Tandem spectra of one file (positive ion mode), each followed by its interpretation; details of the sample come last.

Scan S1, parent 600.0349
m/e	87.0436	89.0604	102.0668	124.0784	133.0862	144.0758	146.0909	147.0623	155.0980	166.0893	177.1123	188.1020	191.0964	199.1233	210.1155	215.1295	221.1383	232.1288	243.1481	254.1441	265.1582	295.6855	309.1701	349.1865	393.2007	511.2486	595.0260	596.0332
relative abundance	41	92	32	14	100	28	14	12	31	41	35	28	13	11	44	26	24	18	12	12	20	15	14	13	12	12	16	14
Small ions: 144.0758 C5H10N3O2+, 133.0862 C6H13O3+, 87.0436 C4H7O2+. RT 3.9 min.

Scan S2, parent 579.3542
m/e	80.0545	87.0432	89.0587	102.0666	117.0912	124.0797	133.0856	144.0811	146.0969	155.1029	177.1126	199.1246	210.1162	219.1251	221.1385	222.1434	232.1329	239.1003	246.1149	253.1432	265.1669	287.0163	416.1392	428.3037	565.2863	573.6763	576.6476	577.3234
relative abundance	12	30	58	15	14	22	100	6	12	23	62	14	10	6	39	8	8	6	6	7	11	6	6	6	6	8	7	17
Best ion formula, uncertain: C32H51O9+. A better scan would help confirm this. Confidence 0.86. RT 3.9 min.
Peak assignments: 87.0432 = C4H7O2+; 117.0912 = C6H13O2+; 253.1432 = C14H21O4+

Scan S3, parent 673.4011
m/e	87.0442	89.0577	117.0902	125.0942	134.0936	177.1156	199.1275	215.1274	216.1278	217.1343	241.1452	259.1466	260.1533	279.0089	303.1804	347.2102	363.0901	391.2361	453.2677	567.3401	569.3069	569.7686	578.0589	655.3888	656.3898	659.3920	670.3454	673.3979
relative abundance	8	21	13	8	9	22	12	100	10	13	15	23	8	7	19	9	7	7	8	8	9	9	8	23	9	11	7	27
Best ion formula, uncertain: C31H61O15+. A better scan would help confirm this. Confidence 0.81. RT 4.0 min.
Candidates for C31H60O15 [M+H]+, with the chance of each: C#CCOCCOCCOCCOCCOCCOCCOCCOCCOCCOCCOCCOCCOCCOCCO 0.10; something else 0.90
Peak assignments: 87.0442 = C4H7O2+; 117.0902 = C6H13O2+; 215.1274 = C11H19O4+; 259.1466 = C20H19+; 303.1804 = C15H27O6+; 363.0901 = C14H19O11+; 453.2677 = C21H41O10+; 655.3888 = C31H59O14+ (H2O lost); 673.3979 = C31H61O15+ (precursor)

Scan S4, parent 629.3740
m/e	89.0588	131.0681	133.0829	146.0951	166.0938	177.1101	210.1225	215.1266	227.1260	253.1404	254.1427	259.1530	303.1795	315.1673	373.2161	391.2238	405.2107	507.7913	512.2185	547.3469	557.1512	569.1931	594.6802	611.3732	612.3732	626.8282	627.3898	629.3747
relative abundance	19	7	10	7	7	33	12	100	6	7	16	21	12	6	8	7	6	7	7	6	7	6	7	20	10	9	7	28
Best ion formula, uncertain: C29H57O14+. A better scan would help confirm this. Confidence 0.80. RT 3.9 min.
Candidates for C29H56O14 [M+H]+, with the chance of each: C#CCOCCOCCOCCOCCOCCOCCOCCOCCOCCOCCOCCOCCOCCO 0.27; CCCCCC(=O)OCCOCCOCCOCCOCCOCCOCCOCCOCCOCCOCCC(=O)O 0.05; CC(=O)OCCOCCOCCOCCOCCOCCOCCOCCOCCOCCOCCC(=O)OC(C)(C)C 0.05; CC(C)OCCOCCOCCOCCOCCOCCOCCOCCOCCOCCOC(=O)CCCCC(=O)O 0.03; something else 0.60
Peak assignments: 89.0588 = C4H9O2+; 215.1266 = C11H19O4+; 259.1530 = C13H23O5+; 303.1795 = C15H27O6+; 547.3469 = C28H51O10+ (CH6O4 lost); 629.3747 = C29H57O14+ (precursor)

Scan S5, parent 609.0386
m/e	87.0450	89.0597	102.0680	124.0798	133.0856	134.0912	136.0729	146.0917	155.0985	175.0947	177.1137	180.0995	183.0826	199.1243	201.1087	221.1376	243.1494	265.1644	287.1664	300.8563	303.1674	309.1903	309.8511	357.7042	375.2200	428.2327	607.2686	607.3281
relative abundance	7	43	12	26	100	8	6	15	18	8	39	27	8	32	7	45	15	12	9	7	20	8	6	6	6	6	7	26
Small ions: 146.0917 C5H12N3O2+, 133.0856 C6H13O3+, 89.0597 C4H9O2+. RT 3.9 min.

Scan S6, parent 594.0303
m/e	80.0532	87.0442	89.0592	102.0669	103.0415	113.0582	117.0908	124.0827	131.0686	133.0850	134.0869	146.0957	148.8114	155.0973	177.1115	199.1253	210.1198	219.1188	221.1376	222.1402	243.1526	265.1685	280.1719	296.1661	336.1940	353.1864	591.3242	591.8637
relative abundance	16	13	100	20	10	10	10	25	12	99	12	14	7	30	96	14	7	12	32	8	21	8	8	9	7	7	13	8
Small ions: 146.0957 C10H12N+, 117.0908 C6H13O2+, 89.0592 C4H9O2+, 87.0442 C4H7O2+. RT 3.9 min.

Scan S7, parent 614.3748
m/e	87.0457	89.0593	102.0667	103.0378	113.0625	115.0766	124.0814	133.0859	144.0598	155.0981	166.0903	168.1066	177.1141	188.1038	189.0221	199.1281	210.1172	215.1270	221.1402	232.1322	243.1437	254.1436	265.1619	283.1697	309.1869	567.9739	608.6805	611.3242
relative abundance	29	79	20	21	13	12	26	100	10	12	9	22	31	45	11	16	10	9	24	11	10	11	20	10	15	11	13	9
Best ion formula, uncertain: C28H56NO13+. A better scan would help confirm this. Confidence 0.81. RT 4.0 min.
Peak assignments: 89.0593 = C4H9O2+; 103.0378 = C4H7O3+; 133.0859 = C6H13O3+; 177.1141 = C11H15NO+•; 215.1270 = C11H19O4+; 221.1402 = C13H19NO2+•; 232.1322 = C14H18NO2+; 283.1697 = C19H23O2+

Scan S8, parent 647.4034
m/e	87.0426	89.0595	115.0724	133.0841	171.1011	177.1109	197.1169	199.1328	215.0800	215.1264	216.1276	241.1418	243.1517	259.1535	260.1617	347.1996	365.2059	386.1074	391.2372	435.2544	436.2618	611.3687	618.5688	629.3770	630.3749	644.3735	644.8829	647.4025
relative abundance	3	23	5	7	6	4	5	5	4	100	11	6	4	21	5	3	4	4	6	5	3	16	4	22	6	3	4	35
Small ions: 171.1011 C9H15O3+, 89.0595 C4H9O2+. RT 3.9 min.

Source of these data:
Source: Homo sapiens
Instrument: maXis
Study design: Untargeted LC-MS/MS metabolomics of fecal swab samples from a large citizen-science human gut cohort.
Material: feces
Clinical group: unhealthy (not otherwise specified)
Extract: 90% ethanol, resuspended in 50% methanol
Title: AmericanGut3K dataset
MassIVE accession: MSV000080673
